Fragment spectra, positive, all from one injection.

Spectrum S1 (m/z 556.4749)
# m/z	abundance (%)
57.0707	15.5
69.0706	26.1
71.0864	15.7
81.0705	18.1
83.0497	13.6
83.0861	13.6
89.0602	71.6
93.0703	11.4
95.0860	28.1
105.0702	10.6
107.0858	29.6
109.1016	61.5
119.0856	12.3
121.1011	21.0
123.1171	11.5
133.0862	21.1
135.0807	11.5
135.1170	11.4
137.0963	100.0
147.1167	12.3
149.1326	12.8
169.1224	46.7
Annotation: Low-mass fragments fit 169.1224 C10H17O2+, 149.1326 C11H17+, 137.0963 C9H13O+, 135.0807 C9H11O+, 119.0856 C9H11+, 109.1016 C8H13+, 107.0858 C8H11+, 105.0702 C8H9+, 95.0860 C7H11+, 93.0703 C7H9+, 89.0602 C4H9O2+, 83.0861 C6H11+, 83.0497 C5H7O+, 81.0705 C6H9+. RT 8.8 min.

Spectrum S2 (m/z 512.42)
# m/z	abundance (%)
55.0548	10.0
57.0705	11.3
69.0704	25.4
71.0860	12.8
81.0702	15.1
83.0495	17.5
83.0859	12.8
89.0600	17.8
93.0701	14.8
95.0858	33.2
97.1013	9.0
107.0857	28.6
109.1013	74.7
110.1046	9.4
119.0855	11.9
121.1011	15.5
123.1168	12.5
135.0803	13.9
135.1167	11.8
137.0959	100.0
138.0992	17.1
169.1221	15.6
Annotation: Low-mass fragments fit 169.1221 C10H17O2+, 137.0959 C9H13O+, 135.0803 C9H11O+, 119.0855 C9H11+, 109.1013 C8H13+, 107.0857 C8H11+, 97.1013 C7H13+, 95.0858 C7H11+, 93.0701 C7H9+, 89.0600 C4H9O2+, 83.0859 C6H11+, 83.0495 C5H7O+, 81.0702 C6H9+, 71.0860 C5H11+, 69.0704 C5H9+, 55.0548 C4H7+. RT 8.8 min.

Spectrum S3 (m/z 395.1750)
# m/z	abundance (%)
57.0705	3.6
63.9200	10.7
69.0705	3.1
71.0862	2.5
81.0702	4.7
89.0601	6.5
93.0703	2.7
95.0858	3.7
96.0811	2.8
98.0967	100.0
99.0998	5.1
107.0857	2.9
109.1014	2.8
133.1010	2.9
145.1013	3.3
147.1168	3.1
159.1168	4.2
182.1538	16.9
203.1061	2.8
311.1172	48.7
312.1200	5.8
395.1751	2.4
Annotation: Low-mass fragments fit 98.0967 C6H12N+, 89.0601 C4H9O2+. RT 8.8 min.

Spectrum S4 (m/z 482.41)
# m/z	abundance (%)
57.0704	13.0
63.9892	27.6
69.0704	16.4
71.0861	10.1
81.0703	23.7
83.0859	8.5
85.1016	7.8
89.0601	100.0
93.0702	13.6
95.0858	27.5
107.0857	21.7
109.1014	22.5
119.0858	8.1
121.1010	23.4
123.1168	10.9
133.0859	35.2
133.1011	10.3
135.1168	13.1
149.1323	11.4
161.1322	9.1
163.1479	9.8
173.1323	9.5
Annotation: Low-mass fragments fit 173.1323 C13H17+, 163.1479 C12H19+, 161.1322 C12H17+, 149.1323 C11H17+, 119.0858 C9H11+, 109.1014 C8H13+, 107.0857 C8H11+, 95.0858 C7H11+, 93.0702 C7H9+, 89.0601 C4H9O2+, 85.1016 C6H13+, 83.0859 C6H11+, 81.0703 C6H9+, 71.0861 C5H11+, 69.0704 C5H9+, 57.0704 C4H9+. RT 8.8 min.

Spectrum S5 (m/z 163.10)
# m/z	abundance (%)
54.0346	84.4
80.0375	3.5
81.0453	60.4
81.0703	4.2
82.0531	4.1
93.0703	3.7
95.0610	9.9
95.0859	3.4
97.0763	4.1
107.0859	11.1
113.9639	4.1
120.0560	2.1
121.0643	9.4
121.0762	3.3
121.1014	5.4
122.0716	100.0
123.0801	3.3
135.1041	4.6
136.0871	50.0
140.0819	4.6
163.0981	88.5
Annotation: Low-mass fragments fit 136.0871 C7H10N3+, 122.0716 C6H8N3+, 107.0859 C8H11+, 95.0610 C5H7N2+, 81.0453 C4H5N2+. RT 8.9 min.

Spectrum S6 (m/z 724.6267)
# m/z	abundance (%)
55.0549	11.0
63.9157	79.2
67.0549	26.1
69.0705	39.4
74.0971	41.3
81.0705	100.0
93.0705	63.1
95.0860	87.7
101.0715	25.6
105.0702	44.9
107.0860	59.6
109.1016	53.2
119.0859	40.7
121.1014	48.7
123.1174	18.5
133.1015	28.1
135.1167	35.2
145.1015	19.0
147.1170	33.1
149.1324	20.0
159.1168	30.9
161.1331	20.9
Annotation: Low-mass fragments fit 161.1331 C12H17+, 159.1168 C12H15+, 149.1324 C11H17+, 119.0859 C9H11+, 109.1016 C8H13+, 107.0860 C8H11+, 105.0702 C8H9+, 101.0715 C4H9N2O+, 95.0860 C7H11+, 93.0705 C7H9+, 81.0705 C6H9+, 69.0705 C5H9+. RT 8.9 min.

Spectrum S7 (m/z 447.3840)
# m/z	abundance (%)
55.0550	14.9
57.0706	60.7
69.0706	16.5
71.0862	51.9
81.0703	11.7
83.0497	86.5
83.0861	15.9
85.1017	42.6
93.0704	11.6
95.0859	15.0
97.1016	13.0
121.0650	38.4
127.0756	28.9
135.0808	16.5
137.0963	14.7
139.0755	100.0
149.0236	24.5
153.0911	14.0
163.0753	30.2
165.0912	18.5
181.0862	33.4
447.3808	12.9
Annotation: Low-mass fragments fit 137.0963 C9H13O+, 135.0808 C9H11O+, 127.0756 C7H11O2+, 121.0650 C8H9O+, 97.1016 C7H13+, 95.0859 C7H11+, 93.0704 C7H9+, 85.1017 C6H13+, 83.0861 C6H11+, 83.0497 C5H7O+, 81.0703 C6H9+. RT 8.9 min.

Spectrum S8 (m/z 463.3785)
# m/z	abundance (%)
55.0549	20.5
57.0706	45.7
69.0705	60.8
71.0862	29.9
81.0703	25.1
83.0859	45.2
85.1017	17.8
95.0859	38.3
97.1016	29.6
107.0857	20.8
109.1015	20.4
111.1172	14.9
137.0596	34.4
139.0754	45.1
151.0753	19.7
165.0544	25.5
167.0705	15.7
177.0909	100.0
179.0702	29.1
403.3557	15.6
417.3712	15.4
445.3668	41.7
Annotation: Low-mass fragments fit 111.1172 C8H15+, 109.1015 C8H13+, 107.0857 C8H11+, 97.1016 C7H13+, 95.0859 C7H11+, 85.1017 C6H13+, 83.0859 C6H11+, 81.0703 C6H9+, 71.0862 C5H11+, 69.0705 C5H9+. RT 8.9 min.

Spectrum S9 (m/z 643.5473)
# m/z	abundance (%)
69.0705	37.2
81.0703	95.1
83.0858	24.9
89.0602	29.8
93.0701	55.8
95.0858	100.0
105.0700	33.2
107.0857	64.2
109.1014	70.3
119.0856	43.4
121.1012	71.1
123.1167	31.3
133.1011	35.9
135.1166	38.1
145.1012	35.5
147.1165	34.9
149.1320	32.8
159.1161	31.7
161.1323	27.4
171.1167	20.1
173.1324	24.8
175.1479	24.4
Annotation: Low-mass fragments fit 173.1324 C13H17+, 171.1167 C13H15+, 161.1323 C12H17+, 119.0856 C9H11+, 109.1014 C8H13+, 107.0857 C8H11+, 105.0700 C8H9+, 95.0858 C7H11+, 93.0701 C7H9+, 89.0602 C4H9O2+, 83.0858 C6H11+, 81.0703 C6H9+, 69.0705 C5H9+. RT 8.9 min.

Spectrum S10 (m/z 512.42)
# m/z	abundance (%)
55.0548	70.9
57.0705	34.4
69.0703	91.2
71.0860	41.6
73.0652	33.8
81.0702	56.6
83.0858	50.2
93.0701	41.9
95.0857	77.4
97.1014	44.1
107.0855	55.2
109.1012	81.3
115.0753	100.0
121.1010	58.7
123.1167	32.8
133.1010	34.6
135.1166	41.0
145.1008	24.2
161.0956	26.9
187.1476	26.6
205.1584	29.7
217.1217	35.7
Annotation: Low-mass fragments fit 115.0753 C6H11O2+, 109.1012 C8H13+, 107.0855 C8H11+, 97.1014 C7H13+, 95.0857 C7H11+, 93.0701 C7H9+, 83.0858 C6H11+, 81.0702 C6H9+, 73.0652 C4H9O+, 71.0860 C5H11+, 69.0703 C5H9+, 57.0705 C4H9+, 55.0548 C4H7+. RT 8.9 min.

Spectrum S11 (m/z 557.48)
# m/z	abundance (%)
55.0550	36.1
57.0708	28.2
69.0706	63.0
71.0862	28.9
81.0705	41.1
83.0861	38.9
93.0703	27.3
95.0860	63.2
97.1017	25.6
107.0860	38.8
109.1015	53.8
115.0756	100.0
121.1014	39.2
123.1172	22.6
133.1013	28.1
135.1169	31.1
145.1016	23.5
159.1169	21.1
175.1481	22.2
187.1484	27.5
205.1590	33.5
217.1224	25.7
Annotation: Low-mass fragments fit 159.1169 C12H15+, 115.0756 C6H11O2+, 109.1015 C8H13+, 107.0860 C8H11+, 97.1017 C7H13+, 95.0860 C7H11+, 93.0703 C7H9+, 83.0861 C6H11+, 81.0705 C6H9+, 71.0862 C5H11+. RT 8.9 min.

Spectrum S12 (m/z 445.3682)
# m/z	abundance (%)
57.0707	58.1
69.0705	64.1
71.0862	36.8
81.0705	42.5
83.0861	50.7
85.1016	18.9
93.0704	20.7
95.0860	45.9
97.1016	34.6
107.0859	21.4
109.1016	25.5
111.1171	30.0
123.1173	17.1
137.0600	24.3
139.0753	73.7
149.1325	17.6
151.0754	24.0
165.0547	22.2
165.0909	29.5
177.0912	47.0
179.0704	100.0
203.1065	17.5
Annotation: Low-mass fragments fit 149.1325 C11H17+, 137.0600 C8H9O2+, 111.1171 C8H15+, 109.1016 C8H13+, 107.0859 C8H11+, 97.1016 C7H13+, 95.0860 C7H11+, 93.0704 C7H9+, 85.1016 C6H13+, 83.0861 C6H11+, 81.0705 C6H9+, 69.0705 C5H9+. RT 8.9 min.

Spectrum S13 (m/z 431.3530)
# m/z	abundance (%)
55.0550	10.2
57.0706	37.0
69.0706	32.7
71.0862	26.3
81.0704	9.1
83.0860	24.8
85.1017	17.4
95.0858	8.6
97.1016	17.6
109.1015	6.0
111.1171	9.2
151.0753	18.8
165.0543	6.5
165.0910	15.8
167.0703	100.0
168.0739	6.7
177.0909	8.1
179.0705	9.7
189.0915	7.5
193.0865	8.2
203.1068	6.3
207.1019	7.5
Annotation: Low-mass fragments fit 111.1171 C8H15+, 109.1015 C8H13+, 97.1016 C7H13+, 95.0858 C7H11+, 85.1017 C6H13+, 83.0860 C6H11+, 81.0704 C6H9+, 71.0862 C5H11+. RT 8.9 min.

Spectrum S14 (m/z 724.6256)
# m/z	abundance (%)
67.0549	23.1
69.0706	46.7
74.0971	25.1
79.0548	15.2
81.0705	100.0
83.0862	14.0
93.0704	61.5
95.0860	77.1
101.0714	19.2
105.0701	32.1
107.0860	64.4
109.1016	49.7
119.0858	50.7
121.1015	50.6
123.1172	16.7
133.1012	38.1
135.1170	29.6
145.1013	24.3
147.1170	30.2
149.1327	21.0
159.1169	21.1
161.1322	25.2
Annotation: Low-mass fragments fit 161.1322 C12H17+, 159.1169 C12H15+, 149.1327 C11H17+, 119.0858 C9H11+, 109.1016 C8H13+, 107.0860 C8H11+, 105.0701 C8H9+, 101.0714 C4H9N2O+, 95.0860 C7H11+, 93.0704 C7H9+, 81.0705 C6H9+, 79.0548 C6H7+, 74.0971 C4H12N+. RT 8.9 min.

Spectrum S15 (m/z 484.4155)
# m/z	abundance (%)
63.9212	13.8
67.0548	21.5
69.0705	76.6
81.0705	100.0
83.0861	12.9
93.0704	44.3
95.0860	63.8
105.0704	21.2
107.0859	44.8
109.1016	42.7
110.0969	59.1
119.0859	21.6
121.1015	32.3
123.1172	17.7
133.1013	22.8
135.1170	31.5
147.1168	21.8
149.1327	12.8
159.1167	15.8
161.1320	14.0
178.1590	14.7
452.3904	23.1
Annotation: Low-mass fragments fit 159.1167 C12H15+, 149.1327 C11H17+, 119.0859 C9H11+, 110.0969 C7H12N+, 109.1016 C8H13+, 107.0859 C8H11+, 105.0704 C8H9+, 95.0860 C7H11+, 93.0704 C7H9+, 83.0861 C6H11+, 81.0705 C6H9+, 67.0548 C5H7+. RT 8.9 min.

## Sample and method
Organism: Euphorbiaceae
Instrument: Q-Exactive Plus
Study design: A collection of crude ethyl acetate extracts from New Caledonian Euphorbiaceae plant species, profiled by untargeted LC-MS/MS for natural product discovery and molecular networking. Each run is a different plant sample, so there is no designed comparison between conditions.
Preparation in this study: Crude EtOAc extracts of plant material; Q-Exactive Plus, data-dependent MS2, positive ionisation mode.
Material: plant crude extract
Method: Q-Exactive Plus, ddMS2, positive mode
Extract: ethyl acetate
Setting: New Caledonia
Data set: New Caledonian Euphorbiaceae part1
